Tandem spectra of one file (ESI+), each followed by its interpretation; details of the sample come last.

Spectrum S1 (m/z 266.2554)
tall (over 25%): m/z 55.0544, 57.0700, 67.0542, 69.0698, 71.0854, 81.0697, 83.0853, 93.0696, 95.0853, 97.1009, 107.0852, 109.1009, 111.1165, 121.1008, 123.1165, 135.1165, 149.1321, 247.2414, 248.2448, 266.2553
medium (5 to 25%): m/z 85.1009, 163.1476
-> Small ions: 85.1009 C6H13+, 71.0854 C5H11+, 57.0700 C4H9+, 55.0544 C4H7+. No confident formula. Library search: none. It comes off at 6 s.

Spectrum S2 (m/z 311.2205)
tall (over 25%): m/z 55.0544 [C4H7+], 57.0700 [C4H9+], 67.0542 [C5H7+], 69.0698 [C5H9+], 71.0855 [C5H11+], 79.0541 [C6H7+], 81.0697 [C6H9+], 83.0853 [C6H11+], 93.0697 [C7H9+], 95.0853 [C7H11+], 97.1010 [C7H13+], 107.0853 [C8H11+], 109.1009 [C8H13+], 121.1009 [C9H13+], 125.0958 [C8H13O+], 275.1990 [C18H27O2+ (2 H2O lost)], 292.2264, 293.2079
medium (5 to 25%): m/z 85.1009 [C6H13+], 135.1164 [C10H15+], 149.1321 [C11H17+], 294.2422
-> The ion is C18H31O4+. It comes off at 7 s.

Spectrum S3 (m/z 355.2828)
tall (over 25%): m/z 57.0700 [C4H9+], 67.0542 [C5H7+], 69.0699 [C5H9+], 81.0697 [C6H9+], 83.0853 [C6H11+], 95.0853 [C7H11+], 97.1011 [C7H13+], 109.1010 [C8H13+], 121.1009 [C9H13+], 123.1165 [C9H15+], 245.2259 [C18H29+], 263.2361 [C18H31O+ (C3H8O3 lost)], 337.2736 [C21H37O3+ (H2O lost)]
medium (5 to 25%): m/z 71.0855 [C5H11+], 93.0698 [C7H9+], 107.0853 [C8H11+], 133.1010 [C10H13+], 135.1167 [C10H15+], 147.1164 [C11H15+], 149.1321 [C11H17+], 161.1322 [C12H17+], 163.1479 [C12H19+]
-> Likely formula C21H38O4 ([M+H]+, ion C21H39O4+). It comes off at 7 s.

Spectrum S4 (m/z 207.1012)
tall (over 25%): m/z 149.0230 [C8H5O3+ (C4H10 lost)]
medium (5 to 25%): m/z 67.0542 [C5H7+], 69.0699 [C5H9+], 81.0333 [C5H5O+], 81.0697 [C6H9+], 83.0490 [C5H7O+], 93.0697 [C7H9+], 95.0854 [C7H11+], 107.0853 [C8H11+], 109.1010 [C8H13+ (C4H2O3 lost)], 121.1009 [C9H13+ (C3H2O3 lost)], 131.0853 [C10H11+ (C2H4O3 lost)], 135.1165 [C10H15+ (C2O3 lost)], 145.1009 [C11H13+ (CH2O3 lost)], 150.0264, 151.0386 [C8H7O3+ (C4H8 lost)], 154.0495, 163.1113 [C11H15O+ (CO2 lost)], 167.0699 [C9H11O3+ (C3H4 lost)], 191.0699 [C11H11O3+ (CH4 lost)], 191.1059, 191.1791
-> Likely formula C12H14O3 ([M+H]+, ion C12H15O3+). It comes off at 8 s.

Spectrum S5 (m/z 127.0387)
tall (over 25%): m/z 67.0542, 81.0333 [C5H5O+ (CH2O2 lost)], 81.0697, 109.1009, 127.0388 [C6H7O3+ (precursor)]
medium (5 to 25%): m/z 53.0388 [C4H5+ (C2H2O3 lost)], 55.0544 [C4H7+ (C2O3 lost)], 57.0337 [C3H5O+ (C3H2O2 lost)], 57.0701, 59.0493, 69.0698, 71.0490 [C4H7O+ (C2O2 lost)], 79.0541, 82.0651, 83.0490 [C5H7O+ (CO2 lost)], 83.0852, 85.0282 [C4H5O2+ (C2H2O lost)], 85.0508, 85.0646, 99.0439 [C5H7O2+ (CO lost)], 109.0282 [C6H5O2+ (H2O lost)], 109.0646
-> The ion is C6H7O3+. It comes off at 8 s.

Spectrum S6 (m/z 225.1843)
tall (over 25%): m/z 69.0698 [C5H9+], 81.0697 [C6H9+], 83.0853 [C6H11+], 95.0853 [C7H11+], 97.1010 [C7H13+], 109.1010 [C8H13+], 119.0852 [C9H11+], 123.0437, 133.1009, 165.0906, 189.1633 [C14H21+ (2 H2O lost)], 207.1738 [C14H23O+ (H2O lost)]
medium (5 to 25%): m/z 55.0544 [C4H7+], 57.0700 [C4H9+], 67.0542 [C5H7+], 93.0696 [C7H9+], 107.0852 [C8H11+], 123.1165 [C9H15+], 137.0958 [C9H13O+ (C5H12O lost)], 147.1165 [C11H15+ (C3H10O2 lost)], 165.1633 [C12H21+ (C2H4O2 lost)], 207.1012
-> The ion is C14H25O2+. It comes off at 9 s.

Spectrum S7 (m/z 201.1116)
tall (over 25%): m/z 57.0701 [C4H9+], 69.0698 [C5H9+], 79.0541 [C6H7+], 81.0697 [C6H9+], 93.0697 [C7H9+], 95.0853 [C7H11+], 97.0646 [C6H9O+], 109.1009 [C8H13+ (C2H4O4 lost)], 119.0853 [C9H11+ (CH6O4 lost)], 121.1009 [C9H13+ (CH4O4 lost)], 127.0279, 137.0957 [C9H13O+ (CH2O2 + H2O lost)], 144.0542, 145.1010, 155.0958, 158.0809, 165.0909 [C10H13O2+ (2 H2O lost)], 173.0592, 183.1012 [C10H15O3+ (H2O lost)], 201.1120 [C10H17O4+ (precursor)]
medium (5 to 25%): m/z 67.0542 [C5H7+], 145.0648
-> Likely formula C10H16O4 ([M+H]+, ion C10H17O4+). It comes off at 10 s.

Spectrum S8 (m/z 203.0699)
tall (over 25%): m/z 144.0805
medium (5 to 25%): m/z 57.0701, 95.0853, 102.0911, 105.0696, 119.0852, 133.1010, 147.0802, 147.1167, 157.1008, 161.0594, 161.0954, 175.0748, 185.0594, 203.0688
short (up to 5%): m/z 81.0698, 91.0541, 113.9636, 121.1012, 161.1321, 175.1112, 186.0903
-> Ion formula probably C12H11O3+. Much of the strong signal is not assigned to this ion. It comes off at 11 s.

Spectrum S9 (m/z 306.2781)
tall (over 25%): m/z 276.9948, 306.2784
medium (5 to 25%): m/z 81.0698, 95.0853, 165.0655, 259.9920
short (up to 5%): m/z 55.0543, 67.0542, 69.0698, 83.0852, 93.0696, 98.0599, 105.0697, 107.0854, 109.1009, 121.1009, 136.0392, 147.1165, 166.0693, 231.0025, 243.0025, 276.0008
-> Ion formula probably C20H36NO+. It comes off at 12 s.

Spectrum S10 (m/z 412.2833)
tall (over 25%): m/z 69.0699 [C5H9+], 182.1172 [C10H16NO2+], 214.1071, 412.2828 [C26H38NO3+ (precursor)]
medium (5 to 25%): m/z 57.0700 [C4H9+], 81.0697 [C6H9+], 83.0853 [C6H11+], 95.0852 [C7H11+], 97.0645 [C6H9O+], 107.0853 [C8H11+], 109.0645 [C7H9O+], 109.1013 [C8H13+], 119.0854 [C9H11+], 121.1010 [C9H13+], 143.0853 [C11H11+], 145.1010 [C11H13+], 159.1165 [C12H15+], 161.1324 [C12H17+], 170.1175 [C9H16NO2+], 213.1636 [C16H21+], 225.1635 [C17H21+], 394.2735 [C26H36NO2+ (H2O lost)]
-> Ion formula probably C26H38NO3+. It comes off at 12 s.

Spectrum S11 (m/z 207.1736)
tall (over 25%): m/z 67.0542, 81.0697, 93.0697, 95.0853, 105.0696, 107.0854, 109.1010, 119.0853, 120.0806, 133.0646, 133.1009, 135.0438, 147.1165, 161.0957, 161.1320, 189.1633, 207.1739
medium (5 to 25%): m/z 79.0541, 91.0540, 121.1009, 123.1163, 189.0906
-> Mass differences fit H2O to 189.1633, C2H6O to 161.1320. Small ions: 161.1320 C12H17+, 147.1165 C11H15+, 133.1009 C10H13+, 123.1163 C9H15+, 121.1009 C9H13+, 119.0853 C9H11+, 109.1010 C8H13+, 107.0854 C8H11+, 105.0696 C8H9+, 95.0853 C7H11+, 93.0697 C7H9+, 91.0540 C7H7+, 81.0697 C6H9+, 79.0541 C6H7+, 67.0542 C5H7+. Commonly read as 91.0540 (benzyl or tropylium), though other structures fit. No confident formula. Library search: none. It comes off at 12 s.

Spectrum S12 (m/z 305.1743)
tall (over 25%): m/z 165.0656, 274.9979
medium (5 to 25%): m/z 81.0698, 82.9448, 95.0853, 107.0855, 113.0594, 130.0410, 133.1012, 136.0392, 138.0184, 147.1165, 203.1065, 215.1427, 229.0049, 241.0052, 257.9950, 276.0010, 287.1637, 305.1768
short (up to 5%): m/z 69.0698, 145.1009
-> Ion formula probably C18H25O4+. Much of the strong signal is not assigned to this ion. It comes off at 12 s.

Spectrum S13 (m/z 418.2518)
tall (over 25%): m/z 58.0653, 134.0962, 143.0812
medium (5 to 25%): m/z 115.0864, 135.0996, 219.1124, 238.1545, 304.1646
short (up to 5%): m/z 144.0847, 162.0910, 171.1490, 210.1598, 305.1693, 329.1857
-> Small ions: 143.0812 C6H11N2O2+, 134.0962 C9H12N+, 115.0864 C5H11N2O+, 58.0653 C3H8N+. No confident formula. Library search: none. It comes off at 12 s.

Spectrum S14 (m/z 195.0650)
tall (over 25%): m/z 81.0697 [C6H9+], 109.0646 [C7H9O+ (C3H2O3 lost)], 125.0230 [C6H5O3+ (C4H6O lost)], 137.0594 [C8H9O2+ (C2H2O2 lost)], 142.0495, 153.0906, 181.0855
medium (5 to 25%): m/z 83.0125 [C4H3O2+], 95.0853 [C7H11+ (C3O4 lost)], 97.0282 [C5H5O2+ (C5H6O2 lost)], 100.0391, 105.0697 [C8H9+ (C2H2O4 lost)], 111.0802 [C7H11O+ (C3O3 lost)], 115.0387 [C5H7O3+ (C5H4O lost)], 125.0594 [C7H9O2+ (C3H2O2 lost)], 133.0645 [C9H9O+ (CH2O3 lost)], 135.0802, 139.0387 [C7H7O3+ (C3H4O lost)], 139.0750 [C8H11O2+ (C2O2 lost)], 151.0750 [C9H11O2+ (CO2 lost)], 156.1016, 180.1015
-> Likely formula C10H10O4 ([M+H]+, ion C10H11O4+). It comes off at 13 s.

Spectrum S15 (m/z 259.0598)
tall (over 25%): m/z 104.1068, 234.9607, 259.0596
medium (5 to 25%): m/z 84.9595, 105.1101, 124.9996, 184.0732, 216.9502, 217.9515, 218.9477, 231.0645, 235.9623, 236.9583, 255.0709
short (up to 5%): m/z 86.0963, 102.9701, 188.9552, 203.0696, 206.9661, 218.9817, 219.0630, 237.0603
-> The ion is C14H11O5+. This scan alone may not settle the call. Much of the strong signal is not assigned to this ion. It comes off at 14 s.

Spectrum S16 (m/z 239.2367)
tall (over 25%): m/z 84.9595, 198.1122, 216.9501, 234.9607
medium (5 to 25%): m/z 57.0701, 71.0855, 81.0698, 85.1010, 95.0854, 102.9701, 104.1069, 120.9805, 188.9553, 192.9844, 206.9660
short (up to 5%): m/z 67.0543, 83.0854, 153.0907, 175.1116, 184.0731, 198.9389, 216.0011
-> The ion is C16H31O+. This scan alone may not settle the call. Much of the strong signal is not assigned to this ion. It comes off at 14 s.

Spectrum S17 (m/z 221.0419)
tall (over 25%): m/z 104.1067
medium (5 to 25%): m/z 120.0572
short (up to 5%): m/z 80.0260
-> The ion is C6H14KO6+. This ion alone may not settle the call. Much of the strong signal is not assigned to this ion. It comes off at 15 s.

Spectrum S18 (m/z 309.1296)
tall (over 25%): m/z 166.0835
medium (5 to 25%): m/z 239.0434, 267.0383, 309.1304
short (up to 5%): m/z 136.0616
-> Ion formula probably C12H17N6O4+. This scan alone may not settle the call. It comes off at 15 s.

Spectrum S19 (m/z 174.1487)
tall (over 25%): m/z 174.1485 [C9H20NO2+ (precursor)]
medium (5 to 25%): m/z 60.0558, 70.0651 [C4H8N+], 98.0962 [C6H12N+ (C3H8O2 lost)], 116.0704 [C5H10NO2+ (C4H10 lost)], 116.1068 [C6H14NO+ (C3H6O lost)], 156.1380 [C9H18NO+ (H2O lost)]
short (up to 5%): m/z 59.0493 [C3H7O+], 72.0807 [C4H10N+], 81.0697 [C6H9+ (C3H11NO2 lost)], 86.0962 [C5H12N+ (C4H8O2 lost)], 112.0866, 113.9634, 114.0547, 114.0912 [C6H12NO+ (C3H8O lost)], 129.1019, 130.0972, 134.0498, 138.1275 [C9H16N+ (2 H2O lost)], 151.9371, 157.1415, 158.0921
-> The ion is C9H20NO2+. It comes off at 17 s.
Structure candidates, most likely first: Triisopropanolamine, CC(O)CN(CC(C)O)CC(C)O as [M+H-H2O]+, p=0.30; 1-(2,6-dimethylmorpholin-4-yl)propan-2-ol, CC(O)CN1CC(C)OC(C)C1 as [M+H]+, p=0.15; none of these, p=0.55

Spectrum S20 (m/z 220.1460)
tall (over 25%): m/z 104.1068 [C5H14NO+], 120.0572 [C5H11ClN+], 220.1458 [C11H23ClNO+ (precursor)]
medium (5 to 25%): m/z 80.0260 [C2H7ClN+], 123.1165 [C9H15+ (C2H8ClNO lost)]
short (up to 5%): m/z 57.0701, 72.0807, 85.0646 [C5H9O+], 86.0962, 88.0391, 118.0860, 134.0446, 144.1015, 164.0833 [C7H15ClNO+ (C4H8 lost)], 175.0721, 179.9901
-> Likely formula C11H22ClNO ([M+H]+, ion C11H23ClNO+). It comes off at 17 s.
Structure candidates for C11H22ClNO [M+H]+, most likely first: CC1(C)CC(O)CC(C)(C)N1CCCl (in silico), p=0.13; none of these, p=0.87

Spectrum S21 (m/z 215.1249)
tall (over 25%): m/z 139.0724, 151.0723, 172.0964, 215.1245 [C7H15N6O2+ (precursor)]
medium (5 to 25%): m/z 57.0701, 62.0602 [C2H8NO+], 76.0756 [C3H10NO+], 85.0646, 86.0962, 116.1067, 151.9372, 153.0880, 173.1000, 183.0987 [C6H11N6O+ (CH4O lost)], 194.0708
short (up to 5%): m/z 70.0651, 95.0853, 104.1068, 116.0704, 171.0987
-> [M+H]+ of C7H14N6O2; best candidate, uncertain: 2-N,4-N-bis(methoxymethyl)-1,3,5-triazine-2,4,6-triamine, COCNc1nc(N)nc(NCOC)n1. It comes off at 17 s.
Structure candidates for C7H14N6O2 [M+H]+, most likely first: 2-N,4-N-bis(methoxymethyl)-1,3,5-triazine-2,4,6-triamine, COCNc1nc(N)nc(NCOC)n1, p=0.66; 2-N,2-N-bis(methoxymethyl)-1,3,5-triazine-2,4,6-triamine, COCN(COC)c1nc(N)nc(N)n1, p=0.10; none of these, p=0.24

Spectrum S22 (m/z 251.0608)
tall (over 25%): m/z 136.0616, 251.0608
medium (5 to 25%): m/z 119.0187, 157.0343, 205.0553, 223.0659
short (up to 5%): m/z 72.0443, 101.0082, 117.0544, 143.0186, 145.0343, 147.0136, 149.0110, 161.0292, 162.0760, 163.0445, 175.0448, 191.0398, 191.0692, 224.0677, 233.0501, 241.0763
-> Mass differences fit CO to 223.0659, CH2O2 to 205.0553, C5H8O4 to 119.0187. No confident formula. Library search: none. It comes off at 18 s.

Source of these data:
Organism listed for the study: Alternaria
Mass spectrometer: Q Exactive
Study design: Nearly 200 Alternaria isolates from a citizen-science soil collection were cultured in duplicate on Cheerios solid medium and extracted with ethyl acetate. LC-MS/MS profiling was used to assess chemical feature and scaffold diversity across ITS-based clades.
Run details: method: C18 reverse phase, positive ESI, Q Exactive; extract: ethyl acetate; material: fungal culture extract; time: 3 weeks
Dataset: Chemical and Genetic Fungal Diversity
